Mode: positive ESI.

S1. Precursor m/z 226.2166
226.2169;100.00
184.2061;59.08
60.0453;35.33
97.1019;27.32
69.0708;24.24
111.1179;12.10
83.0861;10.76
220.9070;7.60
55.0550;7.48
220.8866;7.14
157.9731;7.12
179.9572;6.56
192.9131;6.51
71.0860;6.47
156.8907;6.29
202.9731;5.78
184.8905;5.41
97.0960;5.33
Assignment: Mass differences fit C2H2O to 184.2061. The ion is C14H28NO+. This scan alone may not settle the call. Estimated probability 0.98. RT = 11.9 min

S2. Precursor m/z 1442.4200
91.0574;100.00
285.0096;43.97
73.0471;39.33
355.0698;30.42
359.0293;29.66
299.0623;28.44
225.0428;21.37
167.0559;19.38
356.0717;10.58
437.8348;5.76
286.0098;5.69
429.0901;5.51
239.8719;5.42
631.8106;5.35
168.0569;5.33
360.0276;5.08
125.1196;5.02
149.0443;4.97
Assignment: Reads as siloxane background ion. Estimated probability 0.95. RT = 9.7 min

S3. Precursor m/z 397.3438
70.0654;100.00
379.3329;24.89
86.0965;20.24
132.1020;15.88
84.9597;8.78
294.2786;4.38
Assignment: Mass differences fit H2O to 379.3329. C23H45N2O3+; most likely C23H44N2O3 as [M+H]+. No structure assigned. Likely class: Carboxylic acids and derivatives. Estimated probability 0.76. RT = 7.1 min

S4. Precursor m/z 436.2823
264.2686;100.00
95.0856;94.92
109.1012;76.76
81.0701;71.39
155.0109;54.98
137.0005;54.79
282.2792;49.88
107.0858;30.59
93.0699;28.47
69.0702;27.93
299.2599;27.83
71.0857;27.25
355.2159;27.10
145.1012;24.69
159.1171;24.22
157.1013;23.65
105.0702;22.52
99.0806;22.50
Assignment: A weak lead: LPE O-16:2, C21H42NO6P, [M+H]+. This scan alone may not settle the call. Estimated probability 0.62. RT = 6.0 min

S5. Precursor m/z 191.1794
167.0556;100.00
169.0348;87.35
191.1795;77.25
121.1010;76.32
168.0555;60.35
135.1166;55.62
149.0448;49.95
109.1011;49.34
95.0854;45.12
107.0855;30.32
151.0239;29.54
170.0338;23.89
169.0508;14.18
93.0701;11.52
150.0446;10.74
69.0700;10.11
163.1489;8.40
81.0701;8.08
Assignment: Mass differences fit C4H8 to 135.1166. Best ion formula, uncertain: C14H23+. RT = 7.5 min

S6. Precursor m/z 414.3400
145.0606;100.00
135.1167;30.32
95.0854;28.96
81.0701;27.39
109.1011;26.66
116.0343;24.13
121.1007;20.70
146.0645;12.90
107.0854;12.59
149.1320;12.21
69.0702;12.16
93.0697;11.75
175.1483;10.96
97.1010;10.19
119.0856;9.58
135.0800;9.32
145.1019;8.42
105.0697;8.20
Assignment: By mass alone: 145.0606 C5H9N2O3+, 135.1167 C10H15+, 95.0854 C7H11+. No confident formula. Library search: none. RT = 6.3 min

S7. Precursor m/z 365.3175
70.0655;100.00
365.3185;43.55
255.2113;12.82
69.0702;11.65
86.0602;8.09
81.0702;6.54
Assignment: By mass alone: 86.0602 C4H8NO+, 70.0655 C4H8N+, 69.0702 C5H9+. Commonly read as 70.0655 (proline immonium), though other structures fit. Formula candidates: C22H41N2O2+, score 0.14. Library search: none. RT = 6.7 min

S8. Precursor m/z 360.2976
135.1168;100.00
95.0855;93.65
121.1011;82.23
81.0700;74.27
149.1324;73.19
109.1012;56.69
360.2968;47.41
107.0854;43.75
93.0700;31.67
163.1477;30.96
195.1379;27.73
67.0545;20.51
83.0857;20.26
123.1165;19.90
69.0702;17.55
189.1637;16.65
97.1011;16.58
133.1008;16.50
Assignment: Tentatively Lithocholic acid, CC(CCC(=O)O)C1CCC2C3CCC4CC(O)CCC4(C)C3CCC12C or a related isomer (C24H40O3, [M+H-H2O]+). What was isolated is the M+1 isotope of that ion. Estimated probability 0.68. RT = 6.6 min

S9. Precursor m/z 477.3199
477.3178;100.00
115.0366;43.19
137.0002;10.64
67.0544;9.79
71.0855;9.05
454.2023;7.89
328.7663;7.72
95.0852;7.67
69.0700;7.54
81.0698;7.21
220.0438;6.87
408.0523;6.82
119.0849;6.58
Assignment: By mass alone: 95.0852 C7H11+, 71.0855 C5H11+, 67.0544 C5H7+. No confident formula. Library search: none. RT = 6.6 min

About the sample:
Organism or sample type: Mus musculus
MS platform: Q Exactive
Strain: C57BL/6N
Latitude and longitude as deposited: 42.06 N, 87.67 W
Material: stool
Time: pre sleep deprivation
Extract: methanol-water (1:1)
Treatment: MV
Sleep: sleep deprivation
Method: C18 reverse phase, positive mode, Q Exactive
Project: ONR Primary - Stool
Tags: sleep, GNPS, ONR, Stool, Metabolomics
